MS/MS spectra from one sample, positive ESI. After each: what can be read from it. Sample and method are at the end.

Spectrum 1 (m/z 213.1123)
50-100%: 111.0806 [C7H11O+], 153.0912 [C9H13O2+ (C2H4O2 lost)]
15-50%: 181.0861 [C10H13O3+ (CH4O lost)]
4-15%: 93.0700 [C7H9+], 107.0856 [C8H11+], 109.1013 [C8H13+], 121.1013 [C9H13+ (C2H4O4 lost)], 125.0963 [C8H13O+ (C3H4O3 lost)], 137.0963 [C9H13O+ (C2H4O3 lost)]
Result: C11H17O4+; most likely C11H16O4 as [M+H]+. No structure assigned. tR 404 s.

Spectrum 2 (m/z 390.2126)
50-100%: 99.0442 [C5H7O2+], 223.0970
15-50%: 89.0599 [C4H9O2+]
4-15%: 133.0861 [C6H13O3+], 137.0600 [C8H9O2+], 179.0706 [C10H11O3+], 195.1230 [C8H19O5+]
Result: Ion formula probably C18H32NO8+. Another ion of the same compound would help confirm this. tR 408 s.

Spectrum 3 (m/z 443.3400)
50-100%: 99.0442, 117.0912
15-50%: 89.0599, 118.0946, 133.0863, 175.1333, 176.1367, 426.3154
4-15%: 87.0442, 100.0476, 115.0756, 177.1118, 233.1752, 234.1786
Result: Ion formula probably C21H48NO8+. The selected precursor is its M+1 isotope peak. tR 424 s.

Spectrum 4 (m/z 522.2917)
50-100%: 99.0442 [C5H7O2+], 223.0970 [C12H15O4+]
15-50%: 89.0599 [C4H9O2+], 133.0862 [C6H13O3+]
4-15%: 137.0600 [C8H9O2+], 177.1126 [C8H17O4+], 179.0707 [C10H11O3+], 205.0860 [C12H13O3+], 207.1023 [C12H15O3+]
Result: Ion formula probably C22H45NNaO11+. Another ion of the same compound would help confirm this. tR 430 s.

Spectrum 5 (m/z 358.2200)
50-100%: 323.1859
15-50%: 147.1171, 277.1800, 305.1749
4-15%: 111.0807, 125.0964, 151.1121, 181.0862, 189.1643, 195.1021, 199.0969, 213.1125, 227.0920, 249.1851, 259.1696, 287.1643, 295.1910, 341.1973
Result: Small ions: 151.1121 C10H15O+, 147.1171 C11H15+, 111.0807 C7H11O+. No confident formula. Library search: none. tR 455 s.

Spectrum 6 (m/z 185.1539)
50-100%: 84.9599, 109.1014 [C8H13+ (C3H8O2 lost)]
15-50%: 81.0702 [C6H9+], 83.0858 [C6H11+], 85.0650 [C5H9O+], 93.0701 [C7H9+ (C4H12O2 lost)], 102.9704, 107.0858 [C8H11+ (C3H10O2 lost)], 111.0806 [C7H11O+ (C4H10O lost)], 143.9970, 149.1328 [C11H17+ (2 H2O lost)], 162.0078, 185.1539 [precursor]
4-15%: 79.0548 [C6H7+], 95.0858 [C7H11+ (C4H10O2 lost)], 97.0648 [C6H9O+ (C5H12O lost)], 97.1014 [C7H13+ (C4H8O2 lost)], 99.0808 [C6H11O+ (C5H10O lost)], 114.9563, 116.9718, 120.9812, 121.1014 [C9H13+ (C2H8O2 lost)], 123.1171 [C9H15+ (C2H6O2 lost)], 125.1329 [C9H17+ (C2H4O2 lost)], 125.9867, 134.0127, 135.1172 [C10H15+ (CH6O2 lost)], 153.1275 [C10H17O+ (CH4O lost)]
Result: C11H21O2+; most likely C11H20O2 as [M+H]+. No structure assigned. tR 455 s.

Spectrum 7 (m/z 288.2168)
50-100%: 193.1590 [C13H21O+ (C2H9NO3 lost)], 211.1332 [C12H19O3+ (C3H11NO lost)], 257.1750 [C14H25O4+ (CH5N lost)]
15-50%: 83.0858 [C6H11+], 175.1486 [C13H19+], 211.1680, 271.1545
4-15%: 121.1017 [C9H13+], 135.1170 [C10H15+], 137.1327 [C10H17+], 151.1121 [C10H15O+], 175.0156, 221.1543 [C14H21O2+ (CH9NO2 lost)], 253.1803 [C15H25O3+ (H2O + NH3 lost)], 270.2216, 288.2180 [precursor]
Result: C15H30NO4+; most likely C15H26O4 as [M+NH4]+. No structure assigned. tR 458 s.

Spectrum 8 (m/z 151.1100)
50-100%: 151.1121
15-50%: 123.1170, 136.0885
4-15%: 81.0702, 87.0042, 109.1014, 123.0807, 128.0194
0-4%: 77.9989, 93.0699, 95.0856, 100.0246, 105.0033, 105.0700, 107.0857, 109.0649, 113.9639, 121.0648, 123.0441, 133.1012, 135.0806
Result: Small ions: 135.0806 C9H11O+, 133.1012 C10H13+, 123.1170 C9H15+, 121.0648 C8H9O+, 109.1014 C8H13+, 107.0857 C8H11+, 105.0700 C8H9+, 95.0856 C7H11+, 93.0699 C7H9+, 81.0702 C6H9+. No confident formula. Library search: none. tR 459 s.

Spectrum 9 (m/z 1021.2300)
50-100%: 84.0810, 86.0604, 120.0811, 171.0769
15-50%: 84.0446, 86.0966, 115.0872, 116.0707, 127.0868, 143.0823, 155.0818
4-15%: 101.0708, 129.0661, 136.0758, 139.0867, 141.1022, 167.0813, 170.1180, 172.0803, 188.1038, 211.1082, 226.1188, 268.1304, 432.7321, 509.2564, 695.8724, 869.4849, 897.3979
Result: Small ions: 171.0769 C7H11N2O3+, 170.1180 C9H16NO2+, 155.0818 C7H11N2O2+, 141.1022 C7H13N2O+, 139.0867 C7H11N2O+, 136.0758 C8H10NO+, 129.0661 C5H9N2O2+, 127.0868 C6H11N2O+, 120.0811 C8H10N+, 116.0707 C5H10NO2+, 115.0872 C5H11N2O+, 101.0708 C4H9N2O+, 86.0966 C5H12N+, 86.0604 C4H8NO+, 84.0810 C5H10N+, 84.0446 C4H6NO+. No confident formula. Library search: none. tR 460 s.

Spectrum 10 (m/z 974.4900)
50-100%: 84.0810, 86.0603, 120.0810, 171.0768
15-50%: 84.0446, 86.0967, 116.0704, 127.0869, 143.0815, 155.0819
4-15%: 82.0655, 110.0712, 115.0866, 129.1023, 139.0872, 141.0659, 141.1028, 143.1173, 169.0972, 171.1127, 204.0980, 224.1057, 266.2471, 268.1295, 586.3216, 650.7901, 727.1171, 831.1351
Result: Small ions: 171.0768 C7H11N2O3+, 169.0972 C8H13N2O2+, 155.0819 C7H11N2O2+, 143.0815 C6H11N2O2+, 141.1028 C7H13N2O+, 141.0659 C6H9N2O2+, 139.0872 C7H11N2O+, 129.1023 C6H13N2O+, 127.0869 C6H11N2O+, 120.0810 C8H10N+, 116.0704 C5H10NO2+, 115.0866 C5H11N2O+, 110.0712 C5H8N3+, 86.0967 C5H12N+, 86.0603 C4H8NO+, 84.0810 C5H10N+, 84.0446 C4H6NO+, 82.0655 C5H8N+. No confident formula. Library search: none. tR 460 s.

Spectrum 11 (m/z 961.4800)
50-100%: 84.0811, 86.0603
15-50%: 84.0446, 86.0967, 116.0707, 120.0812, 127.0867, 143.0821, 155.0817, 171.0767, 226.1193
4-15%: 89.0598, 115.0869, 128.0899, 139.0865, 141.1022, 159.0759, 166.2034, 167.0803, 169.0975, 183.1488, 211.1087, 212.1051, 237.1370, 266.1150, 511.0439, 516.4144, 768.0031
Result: Small ions: 171.0767 C7H11N2O3+, 169.0975 C8H13N2O2+, 159.0759 C6H11N2O3+, 155.0817 C7H11N2O2+, 143.0821 C6H11N2O2+, 141.1022 C7H13N2O+, 139.0865 C7H11N2O+, 127.0867 C6H11N2O+, 120.0812 C8H10N+, 116.0707 C5H10NO2+, 115.0869 C5H11N2O+, 86.0967 C5H12N+, 86.0603 C4H8NO+, 84.0811 C5H10N+, 84.0446 C4H6NO+. No confident formula. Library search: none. tR 467 s.

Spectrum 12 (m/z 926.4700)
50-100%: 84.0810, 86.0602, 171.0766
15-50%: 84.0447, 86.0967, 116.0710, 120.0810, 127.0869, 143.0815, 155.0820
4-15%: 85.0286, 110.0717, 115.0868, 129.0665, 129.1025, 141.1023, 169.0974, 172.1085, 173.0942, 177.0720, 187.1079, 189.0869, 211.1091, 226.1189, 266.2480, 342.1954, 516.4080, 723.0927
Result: Small ions: 171.0766 C7H11N2O3+, 169.0974 C8H13N2O2+, 155.0820 C7H11N2O2+, 143.0815 C6H11N2O2+, 141.1023 C7H13N2O+, 129.1025 C6H13N2O+, 129.0665 C5H9N2O2+, 127.0869 C6H11N2O+, 120.0810 C8H10N+, 116.0710 C5H10NO2+, 115.0868 C5H11N2O+, 86.0967 C5H12N+, 86.0602 C4H8NO+, 85.0286 C4H5O2+, 84.0810 C5H10N+, 84.0447 C4H6NO+. No confident formula. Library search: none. tR 468 s.

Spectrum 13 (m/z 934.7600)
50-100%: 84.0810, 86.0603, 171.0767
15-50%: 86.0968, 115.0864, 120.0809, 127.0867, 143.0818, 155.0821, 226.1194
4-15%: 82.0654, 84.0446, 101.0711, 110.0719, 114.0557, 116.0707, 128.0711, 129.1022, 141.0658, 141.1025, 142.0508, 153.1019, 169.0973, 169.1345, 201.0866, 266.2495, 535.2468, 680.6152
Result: Small ions: 171.0767 C7H11N2O3+, 169.1345 C9H17N2O+, 169.0973 C8H13N2O2+, 155.0821 C7H11N2O2+, 143.0818 C6H11N2O2+, 141.1025 C7H13N2O+, 141.0658 C6H9N2O2+, 129.1022 C6H13N2O+, 128.0711 C6H10NO2+, 127.0867 C6H11N2O+, 120.0809 C8H10N+, 116.0707 C5H10NO2+, 115.0864 C5H11N2O+, 114.0557 C5H8NO2+, 101.0711 C4H9N2O+, 86.0968 C5H12N+, 86.0603 C4H8NO+, 84.0810 C5H10N+, 84.0446 C4H6NO+, 82.0654 C5H8N+. No confident formula. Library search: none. tR 468 s.

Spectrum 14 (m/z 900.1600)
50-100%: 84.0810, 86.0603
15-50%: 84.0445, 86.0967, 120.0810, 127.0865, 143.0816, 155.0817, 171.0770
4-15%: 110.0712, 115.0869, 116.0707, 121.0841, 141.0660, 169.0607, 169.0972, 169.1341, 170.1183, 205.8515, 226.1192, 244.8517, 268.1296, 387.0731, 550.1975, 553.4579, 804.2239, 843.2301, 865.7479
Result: Small ions: 171.0770 C7H11N2O3+, 170.1183 C9H16NO2+, 169.1341 C9H17N2O+, 169.0972 C8H13N2O2+, 169.0607 C7H9N2O3+, 155.0817 C7H11N2O2+, 143.0816 C6H11N2O2+, 141.0660 C6H9N2O2+, 120.0810 C8H10N+, 116.0707 C5H10NO2+, 115.0869 C5H11N2O+, 110.0712 C5H8N3+, 86.0967 C5H12N+, 86.0603 C4H8NO+, 84.0810 C5H10N+, 84.0445 C4H6NO+. No confident formula. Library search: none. tR 469 s.

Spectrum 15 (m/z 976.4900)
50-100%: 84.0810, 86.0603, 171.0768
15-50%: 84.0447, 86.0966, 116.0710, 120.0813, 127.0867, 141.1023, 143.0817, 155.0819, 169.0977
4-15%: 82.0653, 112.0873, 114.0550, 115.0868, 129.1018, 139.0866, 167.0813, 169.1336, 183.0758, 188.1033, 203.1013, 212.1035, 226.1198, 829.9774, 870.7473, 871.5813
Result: Small ions: 171.0768 C7H11N2O3+, 169.1336 C9H17N2O+, 169.0977 C8H13N2O2+, 155.0819 C7H11N2O2+, 143.0817 C6H11N2O2+, 141.1023 C7H13N2O+, 139.0866 C7H11N2O+, 127.0867 C6H11N2O+, 120.0813 C8H10N+, 116.0710 C5H10NO2+, 115.0868 C5H11N2O+, 114.0550 C5H8NO2+, 86.0966 C5H12N+, 86.0603 C4H8NO+, 84.0810 C5H10N+, 84.0447 C4H6NO+, 82.0653 C5H8N+. No confident formula. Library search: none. tR 470 s.

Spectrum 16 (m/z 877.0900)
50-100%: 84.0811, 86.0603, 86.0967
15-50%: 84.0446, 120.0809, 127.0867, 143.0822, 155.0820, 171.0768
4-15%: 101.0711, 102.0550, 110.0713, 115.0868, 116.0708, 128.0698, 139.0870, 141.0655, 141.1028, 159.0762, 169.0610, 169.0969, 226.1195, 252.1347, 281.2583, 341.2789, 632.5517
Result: Small ions: 171.0768 C7H11N2O3+, 169.0610 C7H9N2O3+, 159.0762 C6H11N2O3+, 155.0820 C7H11N2O2+, 141.1028 C7H13N2O+, 141.0655 C6H9N2O2+, 139.0870 C7H11N2O+, 127.0867 C6H11N2O+, 120.0809 C8H10N+, 116.0708 C5H10NO2+, 115.0868 C5H11N2O+, 110.0713 C5H8N3+, 102.0550 C4H8NO2+, 101.0711 C4H9N2O+, 86.0967 C5H12N+, 86.0603 C4H8NO+, 84.0811 C5H10N+, 84.0446 C4H6NO+. No confident formula. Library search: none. tR 470 s.

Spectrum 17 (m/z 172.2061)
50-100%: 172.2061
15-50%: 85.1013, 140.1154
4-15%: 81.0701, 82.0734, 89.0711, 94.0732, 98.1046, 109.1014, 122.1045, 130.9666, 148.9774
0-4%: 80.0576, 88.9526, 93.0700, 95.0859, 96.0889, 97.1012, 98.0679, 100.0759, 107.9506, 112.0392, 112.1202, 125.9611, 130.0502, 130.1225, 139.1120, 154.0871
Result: Ion formula C11H26N+; adduct and structure open. tR 481 s.

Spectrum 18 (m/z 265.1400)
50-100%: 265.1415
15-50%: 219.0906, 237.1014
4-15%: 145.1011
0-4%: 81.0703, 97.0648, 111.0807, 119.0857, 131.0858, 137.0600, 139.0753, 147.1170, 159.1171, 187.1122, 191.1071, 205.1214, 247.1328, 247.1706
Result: Small ions: 111.0807 C7H11O+, 97.0648 C6H9O+, 81.0703 C6H9+. No confident formula. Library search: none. tR 494 s.

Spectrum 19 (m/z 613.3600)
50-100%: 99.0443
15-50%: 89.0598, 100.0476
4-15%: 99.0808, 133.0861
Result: Small ions: 133.0861 C6H13O3+, 99.0443 C5H7O2+, 89.0598 C4H9O2+. No confident formula. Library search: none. tR 501 s.

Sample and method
Source given for the study: environmental samples
Mass spectrometer: Q Exactive
Material: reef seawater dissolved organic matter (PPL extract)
Extract: solid-phase extraction (PPL)
Setting: coral reef, Moorea
Project: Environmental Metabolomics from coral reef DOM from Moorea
